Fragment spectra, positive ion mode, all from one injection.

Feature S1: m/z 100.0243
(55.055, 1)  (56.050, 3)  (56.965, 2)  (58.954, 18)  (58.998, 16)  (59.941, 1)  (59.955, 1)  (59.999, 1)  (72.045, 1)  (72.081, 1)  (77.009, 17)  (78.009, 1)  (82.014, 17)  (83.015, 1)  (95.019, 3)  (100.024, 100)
Probably not a sample metabolite as such: magnesium adduct ion, MgC2H6NO2+. Elutes at 0.2 min.

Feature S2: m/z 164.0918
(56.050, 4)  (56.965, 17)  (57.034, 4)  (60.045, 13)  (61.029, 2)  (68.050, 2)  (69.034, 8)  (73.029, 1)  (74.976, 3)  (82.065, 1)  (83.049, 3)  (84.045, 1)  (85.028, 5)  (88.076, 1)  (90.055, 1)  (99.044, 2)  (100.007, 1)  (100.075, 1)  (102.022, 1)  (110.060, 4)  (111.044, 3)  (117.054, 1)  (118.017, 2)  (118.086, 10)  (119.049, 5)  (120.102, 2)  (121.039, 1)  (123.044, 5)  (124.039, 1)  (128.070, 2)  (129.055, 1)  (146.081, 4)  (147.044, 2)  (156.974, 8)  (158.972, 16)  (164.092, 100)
The ion is C6H14NO4+. Elutes at 0.3 min.
Chance of each structure: Glucamine, NCC(O)C(O)C(O)C(O)CO as [M+H-H2O]+ 0.30; 2-Fucosamine, CC(O)C(O)C(O)C(N)C=O as [M+H]+ 0.14; Mycosamine, CC(O)C(O)C(N)C(O)C=O as [M+H]+ 0.09; something else 0.47
Fragment ions: m/z 56.050 C3H6N+; m/z 57.034 C3H5O+; m/z 60.045 C2H6NO+; m/z 61.029 C2H5O2+; m/z 68.050 C4H6N+ (loss of C2H8O4); m/z 69.034 C4H5O+ (loss of C2H9NO3); m/z 73.029 C3H5O2+ (loss of C3H9NO2); m/z 82.065 C5H8N+ (loss of CH6O4); m/z 83.049 C5H7O+ (loss of CH7NO3); m/z 84.045 C4H6NO+ (loss of C2H8O3); m/z 85.028 C4H5O2+ (loss of C2H9NO2); m/z 88.076 C4H10NO+ (loss of C2H4O3); m/z 90.055 C3H8NO2+ (loss of C3H6O2); m/z 99.044 C5H7O2+ (loss of CH7NO2); m/z 100.075 C5H10NO+ (loss of CH2O2 + H2O); m/z 110.060 C6H8NO+ (loss of 3 H2O); m/z 111.044 C6H7O2+ (loss of 2 H2O + NH3); m/z 117.054 C5H9O3+ (loss of CH5NO); m/z 118.086 C5H12NO2+ (loss of CH2O2); m/z 120.102 C5H14NO2+ (loss of CO2); m/z 128.070 C6H10NO2+ (loss of 2 H2O); m/z 129.055 C6H9O3+ (loss of H2O + NH3); m/z 146.081 C6H12NO3+ (loss of H2O); m/z 164.092 precursor

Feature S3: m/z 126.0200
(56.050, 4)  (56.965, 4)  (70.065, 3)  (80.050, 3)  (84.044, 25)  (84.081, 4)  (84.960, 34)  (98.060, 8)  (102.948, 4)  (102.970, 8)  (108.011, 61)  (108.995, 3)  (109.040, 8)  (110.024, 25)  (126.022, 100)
Likely formula C2H7NO3S ([M+H]+, ion C2H8NO3S+). Elutes at 0.4 min.

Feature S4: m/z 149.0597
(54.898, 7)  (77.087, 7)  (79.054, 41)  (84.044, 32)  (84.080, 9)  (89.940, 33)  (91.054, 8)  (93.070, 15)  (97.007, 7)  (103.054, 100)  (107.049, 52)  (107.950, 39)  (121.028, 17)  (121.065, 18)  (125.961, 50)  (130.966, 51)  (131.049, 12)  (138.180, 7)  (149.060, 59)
Likely formula C9H8O2 ([M+H]+, ion C9H9O2+). Elutes at 0.5 min.
Fragment ions: m/z 79.054 C6H7+ (loss of C3H2O2); m/z 91.054 C7H7+ (loss of C2H2O2); m/z 93.070 C7H9+ (loss of C2O2); m/z 103.054 C8H7+ (loss of CH2O2); m/z 107.049 C7H7O+ (loss of C2H2O); m/z 121.028 C7H5O2+ (loss of C2H4); m/z 121.065 C8H9O+ (loss of CO); m/z 131.049 C9H7O+ (loss of H2O); m/z 149.060 precursor

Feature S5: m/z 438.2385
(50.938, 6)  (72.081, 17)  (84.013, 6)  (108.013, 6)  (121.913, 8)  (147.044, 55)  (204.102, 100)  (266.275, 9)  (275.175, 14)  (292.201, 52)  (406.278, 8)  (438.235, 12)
Likely Dicoumaroyl Spermidine, O=C(C=Cc1ccc(O)cc1)NCCCCNCCCNC(=O)C=Cc1ccc(O)cc1 (C25H31N3O4, [M+H]+). Elutes at 3.0 min.
Chance of each structure for C25H31N3O4 [M+H]+: Dicoumaroyl Spermidine, O=C(C=Cc1ccc(O)cc1)NCCCCNCCCNC(=O)C=Cc1ccc(O)cc1 0.74; O=C1CC(c2ccc(O)cc2)NCCCN(C(=O)C=Cc2ccc(O)cc2)CCCCN1 0.07; something else 0.19
Fragment ions: m/z 72.081 C4H10N+; m/z 147.044 C9H7O2+ coumaroyl acylium; m/z 204.102 C12H14NO2+ from *CCCNC(=O)C=Cc1ccc(O)cc1; m/z 275.175 C16H23N2O2+; m/z 292.201 C16H26N3O2+; m/z 438.235 precursor

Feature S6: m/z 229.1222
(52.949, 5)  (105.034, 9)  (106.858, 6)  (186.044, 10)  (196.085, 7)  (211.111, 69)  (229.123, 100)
Likely formula C15H16O2 ([M+H]+, ion C15H17O2+). Elutes at 3.6 min.
Fragment ions: m/z 105.034 C7H5O+; m/z 211.111 C15H15O+ (loss of H2O); m/z 229.123 precursor

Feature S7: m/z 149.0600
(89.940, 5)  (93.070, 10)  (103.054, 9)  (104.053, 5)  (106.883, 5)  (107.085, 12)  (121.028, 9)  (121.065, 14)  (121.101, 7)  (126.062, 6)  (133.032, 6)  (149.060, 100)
The ion is C9H9O2+. A better scan would help confirm this. Elutes at 3.6 min.

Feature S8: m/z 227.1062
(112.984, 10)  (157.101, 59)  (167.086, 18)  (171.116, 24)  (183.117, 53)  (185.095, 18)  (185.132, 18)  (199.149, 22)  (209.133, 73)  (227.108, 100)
Neutral losses: C2H2O to 185.095, CO2 to 183.117, C2H4O2 to 167.086. Small ions: 171.116 C13H15+, 167.086 C13H11+, 157.101 C12H13+. Elutes at 3.6 min.

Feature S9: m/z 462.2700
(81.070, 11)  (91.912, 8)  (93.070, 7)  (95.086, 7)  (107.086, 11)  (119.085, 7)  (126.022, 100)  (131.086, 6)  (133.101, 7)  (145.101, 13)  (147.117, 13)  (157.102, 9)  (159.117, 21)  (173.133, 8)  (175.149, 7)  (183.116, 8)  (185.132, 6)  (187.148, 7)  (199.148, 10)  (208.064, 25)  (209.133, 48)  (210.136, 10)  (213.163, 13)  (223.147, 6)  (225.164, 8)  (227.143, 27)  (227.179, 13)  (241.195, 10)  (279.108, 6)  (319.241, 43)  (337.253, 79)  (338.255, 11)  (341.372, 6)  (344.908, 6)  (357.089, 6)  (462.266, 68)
Small ions: 159.117 C12H15+, 147.117 C11H15+, 145.101 C11H13+, 133.101 C10H13+, 131.086 C10H11+, 119.085 C9H11+, 107.086 C8H11+, 95.086 C7H11+, 93.070 C7H9+, 81.070 C6H9+. Elutes at 4.5 min.

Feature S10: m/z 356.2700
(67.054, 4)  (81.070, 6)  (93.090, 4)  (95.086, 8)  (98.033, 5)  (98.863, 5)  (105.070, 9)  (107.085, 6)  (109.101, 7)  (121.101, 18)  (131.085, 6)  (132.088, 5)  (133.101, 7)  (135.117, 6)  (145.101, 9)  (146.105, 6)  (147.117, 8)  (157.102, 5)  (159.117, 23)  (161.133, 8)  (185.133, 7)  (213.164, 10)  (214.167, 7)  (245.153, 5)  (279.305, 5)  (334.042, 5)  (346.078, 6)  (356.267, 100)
Small ions: 161.133 C12H17+, 159.117 C12H15+, 147.117 C11H15+, 145.101 C11H13+, 135.117 C10H15+, 133.101 C10H13+, 121.101 C9H13+, 109.101 C8H13+, 107.085 C8H11+, 105.070 C8H9+, 95.086 C7H11+, 81.070 C6H9+, 67.054 C5H7+. Elutes at 4.9 min.

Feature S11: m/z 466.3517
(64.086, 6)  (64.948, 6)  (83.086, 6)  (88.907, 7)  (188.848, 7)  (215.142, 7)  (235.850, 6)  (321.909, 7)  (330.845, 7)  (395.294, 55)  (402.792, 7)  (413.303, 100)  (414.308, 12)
Likely formula C27H44O5 ([M+NH4]+, ion C27H48NO5+). Likely class: Steroids and steroid derivatives. A better scan would help confirm this. Elutes at 4.9 min.
Chance of each structure for C27H44O5 [M+NH4]+: 7beta,12alpha-Dihydroxy-3-oxo-5beta-cholestan-26-oic acid, CC(CCCC(C)C1CCC2C3C(O)CC4CC(=O)CCC4(C)C3CC(O)C12C)C(=O)O 0.12; something else 0.88
Fragment ions: m/z 83.086 C6H11+; m/z 215.142 C15H19O+; m/z 395.294 C27H39O2+ (loss of H9NO3); m/z 413.303 C27H41O3+ (loss of 2 H2O + NH3)

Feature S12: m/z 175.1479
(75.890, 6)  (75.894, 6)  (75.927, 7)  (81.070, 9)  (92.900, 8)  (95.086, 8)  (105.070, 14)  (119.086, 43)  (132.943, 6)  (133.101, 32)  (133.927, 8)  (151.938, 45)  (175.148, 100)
The ion is C13H19+. Elutes at 5.1 min.
Fragment ions: m/z 81.070 C6H9+ (loss of C7H10); m/z 95.086 C7H11+ (loss of C6H8); m/z 105.070 C8H9+ (loss of C5H10); m/z 119.086 C9H11+ (loss of C4H8); m/z 133.101 C10H13+ (loss of C3H6); m/z 175.148 precursor

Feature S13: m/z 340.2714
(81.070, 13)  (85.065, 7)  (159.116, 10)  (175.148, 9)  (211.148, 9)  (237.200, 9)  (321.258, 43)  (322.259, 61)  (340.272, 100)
The ion is C24H35O+. What was isolated is the M+1 isotope of that ion. Elutes at 5.2 min.

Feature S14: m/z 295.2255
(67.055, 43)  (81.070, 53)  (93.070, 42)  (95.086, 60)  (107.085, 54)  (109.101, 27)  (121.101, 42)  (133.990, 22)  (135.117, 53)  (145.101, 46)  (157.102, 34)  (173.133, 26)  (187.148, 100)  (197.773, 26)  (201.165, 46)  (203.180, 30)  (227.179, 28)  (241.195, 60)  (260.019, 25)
Best ion formula, uncertain: C18H31O3+. A better scan would help confirm this. Elutes at 5.7 min.
Fragment ions: m/z 67.055 C5H7+; m/z 81.070 C6H9+; m/z 93.070 C7H9+; m/z 95.086 C7H11+; m/z 107.085 C8H11+; m/z 109.101 C8H13+; m/z 121.101 C9H13+; m/z 135.117 C10H15+; m/z 145.101 C11H13+; m/z 157.102 C12H13+; m/z 201.165 C15H21+ (loss of C3H10O3); m/z 203.180 C15H23+ (loss of C3H8O3); m/z 227.179 C17H23+ (loss of CH8O3); m/z 241.195 C18H25+ (loss of 3 H2O)

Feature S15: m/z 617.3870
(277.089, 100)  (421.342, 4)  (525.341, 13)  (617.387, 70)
Best ion formula, uncertain: C30H58NaO11+. Elutes at 6.4 min.
Fragment ions: m/z 277.089 C9H18NaO8+; m/z 617.387 precursor

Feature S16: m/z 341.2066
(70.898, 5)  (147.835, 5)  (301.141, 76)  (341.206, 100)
The ion is C17H29N2O5+. A better scan would help confirm this. Elutes at 6.8 min.

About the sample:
Organism or sample type: Mus musculus
Acquired on: Q Exactive
This injection: social defeat: SD; treatment: vehicle (borate-buffered saline); method: C18 reverse phase, positive mode, Q Exactive; setting: chronic disruption of rhythms; latitude and longitude as deposited: 40.10 N, 107.25 W; time: day 62; material: feces; strain: C57BL/6N
Project: ONR Primary - Stool
